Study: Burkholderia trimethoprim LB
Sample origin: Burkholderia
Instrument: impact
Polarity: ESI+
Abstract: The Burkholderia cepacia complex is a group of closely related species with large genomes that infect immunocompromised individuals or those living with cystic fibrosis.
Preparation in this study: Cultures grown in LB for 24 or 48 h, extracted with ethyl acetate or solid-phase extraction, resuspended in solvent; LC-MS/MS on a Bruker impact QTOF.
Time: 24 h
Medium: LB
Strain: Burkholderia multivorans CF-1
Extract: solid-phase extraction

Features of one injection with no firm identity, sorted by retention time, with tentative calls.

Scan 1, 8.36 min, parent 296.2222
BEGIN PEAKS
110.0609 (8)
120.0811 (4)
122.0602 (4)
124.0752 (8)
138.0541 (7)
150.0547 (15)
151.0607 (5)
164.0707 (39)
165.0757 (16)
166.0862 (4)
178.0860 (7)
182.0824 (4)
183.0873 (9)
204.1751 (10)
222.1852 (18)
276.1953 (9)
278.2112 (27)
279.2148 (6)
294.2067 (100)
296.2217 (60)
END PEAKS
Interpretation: Likely formula C17H29NO3 ([M+H]+, ion C17H30NO3+).

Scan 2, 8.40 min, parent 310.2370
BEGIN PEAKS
82.0650 (18) "C5H8N+"
99.0436 (3)
128.0704 (100) "C6H10NO2+"
129.0552 (5) "C6H9O3+"
129.0730 (8)
278.2109 (4)
310.2375 (21) "precursor"
END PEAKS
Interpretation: Tentative composition C18H32NO3+. Confidence 0.76.

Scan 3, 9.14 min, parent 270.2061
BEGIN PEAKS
83.0854 (15) "C6H11+"
97.1012 (6) "C7H13+"
103.0543 (20) "C8H7+"
104.0578 (6)
120.0446 (6) "C7H6NO+"
131.0491 (36) "C9H7O+"
132.0530 (8)
135.0796 (5) "C9H11O+"
167.1431 (47) "C11H19O+"
168.1468 (5)
251.2019 (7)
252.1963 (100) "C15H26NO2+"
253.1989 (14)
268.2257 (6)
270.2057 (45) "precursor"
END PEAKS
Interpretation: Likely formula C15H27NO3 ([M+H]+, ion C15H28NO3+). Confidence 0.71.

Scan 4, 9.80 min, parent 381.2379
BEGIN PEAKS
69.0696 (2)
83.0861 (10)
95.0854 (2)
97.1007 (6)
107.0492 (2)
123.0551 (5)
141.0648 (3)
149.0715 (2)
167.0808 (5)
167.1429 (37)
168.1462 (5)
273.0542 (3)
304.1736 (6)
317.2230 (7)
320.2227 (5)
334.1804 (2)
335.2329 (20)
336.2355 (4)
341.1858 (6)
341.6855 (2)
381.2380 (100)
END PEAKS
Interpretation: Precursor loses CH2O2 to 335.2329, CH2O2 + H2O to 317.2230. Tentative formulas, best first: C20H33N2O5+ (score 0.84, explains 52%). The first would be C20H32N2O5 as [M+H]+. Under C20H33N2O5+: assigned ions: 335.2329 C19H31N2O3+, 320.2227 C19H30NO3+, 317.2230 C19H29N2O2+, 167.1429 C11H19O+, 167.0808 C8H11N2O2+, 149.0715 C8H9N2O+, 141.0648 C6H9N2O2+, 123.0551 C6H7N2O+, 107.0492 C7H7O+, 97.1007 C7H13+, 95.0854 C7H11+, 83.0861 C6H11+, 69.0696 C5H9+.

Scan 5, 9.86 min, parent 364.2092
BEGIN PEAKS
142.0478 (11) "C4H9NNaO3+"
275.0693 (5)
364.2088 (100) "precursor"
END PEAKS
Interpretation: Tentative composition C18H31NNaO5+. A better scan would help confirm this. Confidence 0.78.

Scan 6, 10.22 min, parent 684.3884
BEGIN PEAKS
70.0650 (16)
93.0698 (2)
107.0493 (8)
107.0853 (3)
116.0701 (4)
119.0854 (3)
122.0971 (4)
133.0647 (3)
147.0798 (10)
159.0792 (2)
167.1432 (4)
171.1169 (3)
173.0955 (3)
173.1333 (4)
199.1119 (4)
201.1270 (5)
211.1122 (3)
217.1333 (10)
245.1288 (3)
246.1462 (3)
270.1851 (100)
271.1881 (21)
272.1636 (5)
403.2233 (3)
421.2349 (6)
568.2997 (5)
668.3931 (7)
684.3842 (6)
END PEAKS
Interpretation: Low-mass fragments fit 107.0493 C7H7O+, 70.0650 C4H8N+. Possible markers: 70.0650 (proline immonium).

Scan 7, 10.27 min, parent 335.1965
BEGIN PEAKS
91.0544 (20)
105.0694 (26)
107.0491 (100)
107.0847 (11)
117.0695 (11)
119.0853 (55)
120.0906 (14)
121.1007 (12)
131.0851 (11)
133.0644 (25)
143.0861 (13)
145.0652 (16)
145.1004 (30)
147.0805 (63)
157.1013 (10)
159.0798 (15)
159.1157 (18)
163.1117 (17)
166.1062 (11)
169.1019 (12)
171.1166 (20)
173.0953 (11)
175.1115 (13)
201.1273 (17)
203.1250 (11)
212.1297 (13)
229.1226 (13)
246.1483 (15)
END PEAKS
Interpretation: Low-mass fragments fit 171.1166 C13H15+, 163.1117 C11H15O+, 157.1013 C12H13+, 133.0644 C9H9O+, 131.0851 C10H11+, 121.1007 C9H13+, 119.0853 C9H11+, 117.0695 C9H9+, 107.0491 C7H7O+, 105.0694 C8H9+, 91.0544 C7H7+. Possible markers: 91.0544 (benzyl or tropylium). Tentative formulas, best first: C18H27N2O4+ (score 0.20, explains 71%).

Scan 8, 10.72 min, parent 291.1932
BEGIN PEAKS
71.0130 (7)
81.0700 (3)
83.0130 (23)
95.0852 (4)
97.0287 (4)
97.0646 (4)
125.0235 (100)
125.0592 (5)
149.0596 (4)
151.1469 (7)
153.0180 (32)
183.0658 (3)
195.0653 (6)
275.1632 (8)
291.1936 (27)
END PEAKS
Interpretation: Low-mass fragments fit 125.0592 C7H9O2+, 83.0130 C4H3O2+, 71.0130 C3H3O2+.
